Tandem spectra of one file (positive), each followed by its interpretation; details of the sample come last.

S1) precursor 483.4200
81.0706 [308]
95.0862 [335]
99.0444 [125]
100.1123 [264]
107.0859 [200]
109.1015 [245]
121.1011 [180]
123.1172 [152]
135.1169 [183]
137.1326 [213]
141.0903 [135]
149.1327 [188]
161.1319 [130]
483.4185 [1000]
By mass alone: 149.1327 C11H17+, 137.1326 C10H17+, 123.1172 C9H15+, 109.1015 C8H13+, 107.0859 C8H11+, 100.1123 C6H14N+, 99.0444 C5H7O2+, 95.0862 C7H11+, 81.0706 C6H9+. RT = 15.7 min

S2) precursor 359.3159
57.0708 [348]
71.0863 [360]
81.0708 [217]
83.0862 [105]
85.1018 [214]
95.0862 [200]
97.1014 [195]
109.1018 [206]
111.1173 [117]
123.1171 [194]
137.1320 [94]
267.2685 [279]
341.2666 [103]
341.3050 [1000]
Probably MG 18:0, C21H42O4, as [M+H]+. Confidence 0.75. RT = 15.8 min.
Assigned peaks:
  57.0708 C4H9+
  71.0863 C5H11+
  81.0708 C6H9+
  83.0862 C6H11+
  85.1018 C6H13+
  95.0862 C7H11+
  97.1014 C7H13+
  109.1018 C8H13+
  111.1173 C8H15+
  123.1171 C9H15+

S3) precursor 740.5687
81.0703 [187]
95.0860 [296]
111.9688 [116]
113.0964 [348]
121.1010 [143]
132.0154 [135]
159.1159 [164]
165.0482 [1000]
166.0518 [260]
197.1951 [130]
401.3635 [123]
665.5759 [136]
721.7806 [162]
By mass alone: 113.0964 C7H13O+, 95.0860 C7H11+, 81.0703 C6H9+. RT = 15.8 min

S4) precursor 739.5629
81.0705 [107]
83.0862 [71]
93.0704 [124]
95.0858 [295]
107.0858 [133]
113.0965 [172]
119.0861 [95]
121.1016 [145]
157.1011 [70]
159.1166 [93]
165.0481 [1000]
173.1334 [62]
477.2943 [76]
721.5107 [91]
By mass alone: 173.1334 C13H17+, 121.1016 C9H13+, 119.0861 C9H11+, 113.0965 C7H13O+, 107.0858 C8H11+, 95.0858 C7H11+, 93.0704 C7H9+, 83.0862 C6H11+, 81.0705 C6H9+. RT = 15.8 min

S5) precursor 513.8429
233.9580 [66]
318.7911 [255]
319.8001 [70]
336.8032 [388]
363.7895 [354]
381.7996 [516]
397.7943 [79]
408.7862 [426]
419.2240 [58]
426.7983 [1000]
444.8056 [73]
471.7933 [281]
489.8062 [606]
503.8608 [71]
Likely inorganic or metal-containing ion. Confidence 0.80. RT = 15.8 min

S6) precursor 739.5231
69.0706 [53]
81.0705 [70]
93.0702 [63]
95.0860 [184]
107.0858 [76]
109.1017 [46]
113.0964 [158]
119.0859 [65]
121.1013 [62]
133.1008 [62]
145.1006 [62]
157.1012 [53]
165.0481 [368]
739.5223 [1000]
By mass alone: 121.1013 C9H13+, 119.0859 C9H11+, 113.0964 C7H13O+, 109.1017 C8H13+, 107.0858 C8H11+, 95.0860 C7H11+, 93.0702 C7H9+, 81.0705 C6H9+, 69.0706 C5H9+. RT = 15.9 min

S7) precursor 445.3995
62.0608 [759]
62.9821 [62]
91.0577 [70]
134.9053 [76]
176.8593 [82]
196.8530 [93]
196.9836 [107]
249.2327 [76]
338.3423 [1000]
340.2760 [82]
By mass alone: 62.0608 C2H8NO+. Tentative formulas, best first: C25H53N2O4+ 0.37. RT = 15.9 min

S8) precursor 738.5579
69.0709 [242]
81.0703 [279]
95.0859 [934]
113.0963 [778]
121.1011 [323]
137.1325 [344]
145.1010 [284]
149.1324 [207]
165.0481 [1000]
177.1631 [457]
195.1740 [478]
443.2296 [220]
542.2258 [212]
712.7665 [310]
By mass alone: 113.0963 C7H13O+, 95.0859 C7H11+, 81.0703 C6H9+. RT = 16.0 min

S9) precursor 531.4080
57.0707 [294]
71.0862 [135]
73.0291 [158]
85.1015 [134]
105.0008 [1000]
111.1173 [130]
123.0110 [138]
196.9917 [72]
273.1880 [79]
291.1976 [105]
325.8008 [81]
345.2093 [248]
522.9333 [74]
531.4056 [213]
Likely CCCCCCCCCCCCOC(=O)CCSCCC(=O)OCCCCCCC(O)CCCCC or a close isomer (C30H58O5S, [M+H]+). Confidence 0.84. RT = 16.0 min.
Candidates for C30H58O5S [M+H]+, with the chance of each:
  Didodecyl 3,3'-sulphinylbispropionate, CCCCCCCCCCCCOC(=O)CC[S+]([O-])CCC(=O)OCCCCCCCCCCCC (30%)
  CCCCCCCCCCCCOC(=O)CCSCCC(=O)OCCCCCCC(O)CCCCC (5%)
  CCCCCCCCCCCCOC(=O)CCSCC(O)C(=O)OCCCCCCCCCCCC (4%)
  CC(C)CCCCCCCCCOC(=O)CC[S+]([O-])CCC(=O)OCCCCCCCCCC(C)C (in silico) (3%)
  CCCCCCCCCCCCOC(=O)CCSCCC(=O)OCCCCCCCCCCCCO (in silico) (3%)
  other (55%)
Assigned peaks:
  57.0707 C4H9+
  71.0862 C5H11+
  73.0291 C3H5O2+
  85.1015 C6H13+
  105.0008 C3H5O2S+
  111.1173 C8H15+
  123.0110 C3H7O3S+
  291.1976 C18H27O3+
  531.4056 precursor

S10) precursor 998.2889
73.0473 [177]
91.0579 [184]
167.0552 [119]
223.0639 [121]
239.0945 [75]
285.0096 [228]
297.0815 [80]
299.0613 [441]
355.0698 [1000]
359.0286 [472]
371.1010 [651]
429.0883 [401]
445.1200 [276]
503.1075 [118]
Likely siloxane background ion. Confidence 0.95. RT = 16.0 min

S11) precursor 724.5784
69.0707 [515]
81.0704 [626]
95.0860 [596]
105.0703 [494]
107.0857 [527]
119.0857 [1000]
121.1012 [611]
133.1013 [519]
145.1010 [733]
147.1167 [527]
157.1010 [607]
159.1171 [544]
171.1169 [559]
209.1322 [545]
By mass alone: 159.1171 C12H15+, 133.1013 C10H13+, 121.1012 C9H13+, 119.0857 C9H11+, 107.0857 C8H11+, 105.0703 C8H9+, 95.0860 C7H11+, 81.0704 C6H9+, 69.0707 C5H9+. RT = 16.0 min

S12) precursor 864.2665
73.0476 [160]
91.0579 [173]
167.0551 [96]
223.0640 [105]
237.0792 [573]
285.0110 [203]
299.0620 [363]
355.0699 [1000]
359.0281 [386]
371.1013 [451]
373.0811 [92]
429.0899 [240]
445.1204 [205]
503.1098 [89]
Likely siloxane background ion. Confidence 0.95. RT = 16.0 min

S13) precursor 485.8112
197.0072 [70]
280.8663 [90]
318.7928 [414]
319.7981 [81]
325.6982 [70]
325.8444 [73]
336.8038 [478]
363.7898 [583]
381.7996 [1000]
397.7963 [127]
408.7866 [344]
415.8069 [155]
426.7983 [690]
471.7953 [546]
Likely inorganic or metal-containing ion. Confidence 0.80. RT = 16.0 min

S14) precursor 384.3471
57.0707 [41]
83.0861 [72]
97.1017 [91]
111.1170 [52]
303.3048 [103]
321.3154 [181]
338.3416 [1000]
Composition C23H46NO3+; not identified further. RT = 16.0 min

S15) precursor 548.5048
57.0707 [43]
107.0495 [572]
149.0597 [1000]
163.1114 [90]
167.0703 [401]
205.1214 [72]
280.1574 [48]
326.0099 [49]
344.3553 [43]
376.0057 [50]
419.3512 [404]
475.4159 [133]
Likely Irganox 1076, CCCCCCCCCCCCCCCCCCOC(=O)CCc1cc(C(C)(C)C)c(O)c(C(C)(C)C)c1 or a close isomer (C35H62O3, [M+NH4]+). Class: Fatty Acyls. Confidence 0.73. RT = 16.2 min.
Candidates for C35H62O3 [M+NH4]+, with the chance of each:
  Irganox 1076, CCCCCCCCCCCCCCCCCCOC(=O)CCc1cc(C(C)(C)C)c(O)c(C(C)(C)C)c1 (73%)
  octadecyl 3-(2,3-ditert-butyl-4-hydroxyphenyl)propanoate, CCCCCCCCCCCCCCCCCCOC(=O)CCc1ccc(O)c(C(C)(C)C)c1C(C)(C)C (5%)
  other (22%)
Assigned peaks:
  57.0707 C4H9+
  107.0495 C7H7O+
  149.0597 C9H9O2+
  167.0703 C9H11O3+
  475.4159 C31H55O3+ (loss of C4H11N)

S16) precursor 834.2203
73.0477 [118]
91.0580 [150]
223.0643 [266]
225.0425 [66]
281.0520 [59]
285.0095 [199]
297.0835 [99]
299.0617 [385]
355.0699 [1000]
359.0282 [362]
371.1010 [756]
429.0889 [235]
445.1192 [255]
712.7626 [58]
Likely siloxane background ion. Confidence 0.95. RT = 16.3 min

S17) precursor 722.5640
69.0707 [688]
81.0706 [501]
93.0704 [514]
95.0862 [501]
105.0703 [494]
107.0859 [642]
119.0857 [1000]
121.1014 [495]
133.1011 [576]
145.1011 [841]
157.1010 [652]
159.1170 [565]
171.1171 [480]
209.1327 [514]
By mass alone: 121.1014 C9H13+, 119.0857 C9H11+, 107.0859 C8H11+, 105.0703 C8H9+, 95.0862 C7H11+, 93.0704 C7H9+, 81.0706 C6H9+, 69.0707 C5H9+. RT = 16.3 min

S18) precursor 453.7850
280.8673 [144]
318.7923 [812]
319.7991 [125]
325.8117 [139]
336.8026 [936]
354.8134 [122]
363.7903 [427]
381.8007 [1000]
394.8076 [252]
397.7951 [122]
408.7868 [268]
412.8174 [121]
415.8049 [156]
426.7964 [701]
Likely inorganic or metal-containing ion. Confidence 0.80. RT = 16.4 min

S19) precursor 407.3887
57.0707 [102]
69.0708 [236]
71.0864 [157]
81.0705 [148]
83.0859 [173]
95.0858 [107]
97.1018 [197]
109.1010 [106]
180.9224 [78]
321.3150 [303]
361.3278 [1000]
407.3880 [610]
Best ion formula, uncertain: C27H51O2+. RT = 16.5 min

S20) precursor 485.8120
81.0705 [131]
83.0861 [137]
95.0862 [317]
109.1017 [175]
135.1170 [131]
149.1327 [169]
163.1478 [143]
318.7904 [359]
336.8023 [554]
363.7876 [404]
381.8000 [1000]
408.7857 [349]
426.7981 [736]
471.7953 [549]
Likely inorganic or metal-containing ion. Confidence 0.80. RT = 16.6 min

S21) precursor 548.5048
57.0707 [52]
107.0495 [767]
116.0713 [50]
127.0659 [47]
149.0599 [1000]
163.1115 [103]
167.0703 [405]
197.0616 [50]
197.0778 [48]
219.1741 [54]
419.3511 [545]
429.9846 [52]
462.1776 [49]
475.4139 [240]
Likely Irganox 1076, CCCCCCCCCCCCCCCCCCOC(=O)CCc1cc(C(C)(C)C)c(O)c(C(C)(C)C)c1 or a close isomer (C35H62O3, [M+NH4]+). Confidence 0.73. RT = 16.7 min.
Candidates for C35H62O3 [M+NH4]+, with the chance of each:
  Irganox 1076, CCCCCCCCCCCCCCCCCCOC(=O)CCc1cc(C(C)(C)C)c(O)c(C(C)(C)C)c1 (73%)
  octadecyl 3-(2,3-ditert-butyl-4-hydroxyphenyl)propanoate, CCCCCCCCCCCCCCCCCCOC(=O)CCc1ccc(O)c(C(C)(C)C)c1C(C)(C)C (5%)
  other (22%)
Assigned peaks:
  57.0707 C4H9+
  107.0495 C7H7O+
  149.0599 C9H9O2+
  163.1115 C11H15O+
  167.0703 C9H11O3+

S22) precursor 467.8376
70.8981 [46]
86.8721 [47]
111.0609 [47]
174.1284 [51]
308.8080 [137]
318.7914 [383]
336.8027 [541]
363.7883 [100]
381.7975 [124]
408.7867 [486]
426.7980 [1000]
Likely inorganic or metal-containing ion. Confidence 0.80. RT = 16.8 min

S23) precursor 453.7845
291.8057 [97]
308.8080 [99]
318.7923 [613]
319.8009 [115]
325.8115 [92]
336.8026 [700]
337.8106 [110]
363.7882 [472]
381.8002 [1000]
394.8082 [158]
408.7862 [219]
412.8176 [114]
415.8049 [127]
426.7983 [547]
Likely inorganic or metal-containing ion. Confidence 0.80. RT = 16.8 min

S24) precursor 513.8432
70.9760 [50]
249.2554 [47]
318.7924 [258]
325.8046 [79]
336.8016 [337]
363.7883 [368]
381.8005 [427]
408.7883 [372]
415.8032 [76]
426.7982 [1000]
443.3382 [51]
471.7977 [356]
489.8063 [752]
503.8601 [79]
Likely inorganic or metal-containing ion. Confidence 0.80. RT = 16.9 min

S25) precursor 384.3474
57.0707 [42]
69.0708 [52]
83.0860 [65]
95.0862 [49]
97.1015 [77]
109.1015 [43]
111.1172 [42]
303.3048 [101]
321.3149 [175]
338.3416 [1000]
Composition C23H46NO3+; not identified further. RT = 16.9 min

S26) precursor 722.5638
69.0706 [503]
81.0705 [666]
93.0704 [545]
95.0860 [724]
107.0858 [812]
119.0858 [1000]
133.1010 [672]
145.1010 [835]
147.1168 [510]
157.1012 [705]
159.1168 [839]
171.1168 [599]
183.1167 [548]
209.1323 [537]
By mass alone: 119.0858 C9H11+, 107.0858 C8H11+, 95.0860 C7H11+, 93.0704 C7H9+, 81.0705 C6H9+, 69.0706 C5H9+. RT = 16.9 min

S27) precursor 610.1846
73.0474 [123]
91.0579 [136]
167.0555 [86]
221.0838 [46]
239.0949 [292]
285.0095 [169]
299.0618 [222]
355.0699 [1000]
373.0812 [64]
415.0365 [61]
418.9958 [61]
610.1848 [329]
Likely siloxane background ion. Confidence 0.95. RT = 17.0 min

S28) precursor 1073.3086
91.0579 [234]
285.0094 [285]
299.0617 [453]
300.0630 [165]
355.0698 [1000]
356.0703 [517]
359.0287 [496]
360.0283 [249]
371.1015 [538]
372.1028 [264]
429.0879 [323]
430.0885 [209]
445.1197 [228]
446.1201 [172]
Likely siloxane background ion. Confidence 0.95. RT = 17.0 min

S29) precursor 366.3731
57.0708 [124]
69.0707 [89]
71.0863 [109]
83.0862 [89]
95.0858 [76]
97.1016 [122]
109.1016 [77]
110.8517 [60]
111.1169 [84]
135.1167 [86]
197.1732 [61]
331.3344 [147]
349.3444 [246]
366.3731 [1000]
Composition C24H48NO+; not identified further. Confidence 1.00. RT = 17.1 min.
Assigned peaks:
  57.0708 C4H9+
  69.0707 C5H9+
  71.0863 C5H11+
  83.0862 C6H11+
  95.0858 C7H11+
  97.1016 C7H13+
  109.1016 C8H13+
  111.1169 C8H15+
  135.1167 C10H15+
  366.3731 precursor

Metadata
Organism: Natronolimnobius innermongolicus
Instrument: Q Exactive
Sample: strain: JCM 12255; material: archaeal cells, intact polar lipids
Project: Lipidome of archaea From Hypersaline Lakes1
Tags: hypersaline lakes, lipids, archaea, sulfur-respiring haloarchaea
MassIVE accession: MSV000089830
